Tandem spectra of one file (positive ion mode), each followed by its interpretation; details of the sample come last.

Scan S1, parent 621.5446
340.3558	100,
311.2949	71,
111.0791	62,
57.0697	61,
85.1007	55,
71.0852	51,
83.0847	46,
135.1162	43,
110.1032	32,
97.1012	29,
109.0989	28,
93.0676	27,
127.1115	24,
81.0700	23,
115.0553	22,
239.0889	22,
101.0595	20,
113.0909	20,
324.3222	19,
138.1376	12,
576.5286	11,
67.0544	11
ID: Ion C39H73O5+, likely [M+H]+ of C39H72O5; structure open. Likely class: Glycerolipids. (p = 0.78). Retention 11.9 min.
Peak assignments: 311.2949 C20H39O2+; 135.1162 C10H15+; 127.1115 C8H15O+; 101.0595 C5H9O2+; 97.1012 C7H13+; 85.1007 C6H13+; 83.0847 C6H11+; 81.0700 C6H9+; 71.0852 C5H11+; 67.0544 C5H7+; 57.0697 C4H9+

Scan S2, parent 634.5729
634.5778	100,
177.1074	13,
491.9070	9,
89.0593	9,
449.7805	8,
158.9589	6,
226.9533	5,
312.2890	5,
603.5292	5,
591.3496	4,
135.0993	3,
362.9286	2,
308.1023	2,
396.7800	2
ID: Ion formula C38H77NNaO4+; adduct and structure open. Another ion of the same compound would help confirm this. Retention 14.3 min.

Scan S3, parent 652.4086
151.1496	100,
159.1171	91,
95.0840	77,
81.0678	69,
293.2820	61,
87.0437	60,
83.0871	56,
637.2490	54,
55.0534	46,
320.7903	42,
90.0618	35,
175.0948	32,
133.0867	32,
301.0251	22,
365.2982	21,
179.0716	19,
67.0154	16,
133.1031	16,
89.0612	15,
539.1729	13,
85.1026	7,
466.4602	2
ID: Fragments with one fitting formula: 159.1171 C12H15+, 133.0867 C6H13O3+, 87.0437 C4H7O2+, 55.0534 C4H7+. No formula scored well. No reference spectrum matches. Retention 14.8 min.

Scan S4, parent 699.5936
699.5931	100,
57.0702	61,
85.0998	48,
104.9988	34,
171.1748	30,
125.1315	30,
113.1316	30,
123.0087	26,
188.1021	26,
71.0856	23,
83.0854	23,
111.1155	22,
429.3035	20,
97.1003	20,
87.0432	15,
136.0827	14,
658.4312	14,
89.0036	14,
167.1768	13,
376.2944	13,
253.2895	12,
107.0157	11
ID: Fragments with one fitting formula: 171.1748 C11H23O+, 125.1315 C9H17+, 113.1316 C8H17+, 97.1003 C7H13+, 87.0432 C4H7O2+, 83.0854 C6H11+, 71.0856 C5H11+, 57.0702 C4H9+. No formula scored well. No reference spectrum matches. Retention 14.1 min.

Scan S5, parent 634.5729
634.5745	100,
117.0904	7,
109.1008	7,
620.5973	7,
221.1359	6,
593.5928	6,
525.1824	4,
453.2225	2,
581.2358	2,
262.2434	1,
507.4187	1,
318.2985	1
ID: Ion formula C38H77NNaO4+; adduct and structure open. Another ion of the same compound would help confirm this. Retention 13.9 min.

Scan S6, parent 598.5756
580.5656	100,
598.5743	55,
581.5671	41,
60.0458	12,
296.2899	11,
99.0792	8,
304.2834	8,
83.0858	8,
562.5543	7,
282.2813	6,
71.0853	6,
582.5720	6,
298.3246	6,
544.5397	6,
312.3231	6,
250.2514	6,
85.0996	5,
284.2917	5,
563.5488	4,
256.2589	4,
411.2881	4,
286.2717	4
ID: Ion C37H76NO4+, likely [M+H]+ of C37H75NO4; structure open. Likely class: Sphingolipids. A better scan would help confirm this. (p = 0.91). Retention 12.7 min.
Peak assignments: 598.5743 C37H76NO4+ (precursor); 580.5656 C37H74NO3+ (H2O lost); 562.5543 C37H72NO2+ (2 H2O lost); 304.2834 C17H38NO3+; 250.2514 C17H32N+; 83.0858 C6H11+; 71.0853 C5H11+

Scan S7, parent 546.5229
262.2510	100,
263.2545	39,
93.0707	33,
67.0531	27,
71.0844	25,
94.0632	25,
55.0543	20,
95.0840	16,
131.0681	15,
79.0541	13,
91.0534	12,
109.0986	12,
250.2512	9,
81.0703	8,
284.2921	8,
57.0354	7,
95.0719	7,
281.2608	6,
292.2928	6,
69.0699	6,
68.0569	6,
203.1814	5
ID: Ion formula probably C36H68NO2+. A better scan would help confirm this. Retention 12.0 min.

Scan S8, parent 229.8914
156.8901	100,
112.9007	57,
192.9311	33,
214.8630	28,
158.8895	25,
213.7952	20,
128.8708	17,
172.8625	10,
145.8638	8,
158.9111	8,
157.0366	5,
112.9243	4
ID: Reads as inorganic or metal-containing ion. (p = 0.65). Retention 15.4 min.

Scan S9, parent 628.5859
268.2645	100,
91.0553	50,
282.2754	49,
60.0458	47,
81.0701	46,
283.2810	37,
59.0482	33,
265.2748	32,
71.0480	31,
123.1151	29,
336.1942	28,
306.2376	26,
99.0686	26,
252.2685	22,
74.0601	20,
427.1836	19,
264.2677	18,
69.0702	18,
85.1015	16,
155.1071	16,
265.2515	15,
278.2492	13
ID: Ion formula probably C38H78NO5+. Retention 12.7 min.

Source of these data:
Species: Tunicata
Acquired on: 6545 Q-TOF LC/MS
Preparation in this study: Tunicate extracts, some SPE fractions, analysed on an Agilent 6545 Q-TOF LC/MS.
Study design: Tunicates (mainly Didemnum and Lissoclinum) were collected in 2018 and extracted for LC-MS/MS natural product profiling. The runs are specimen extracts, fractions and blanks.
Method: Agilent 6545 Q-TOF LC/MS
Material: tunicate
Study: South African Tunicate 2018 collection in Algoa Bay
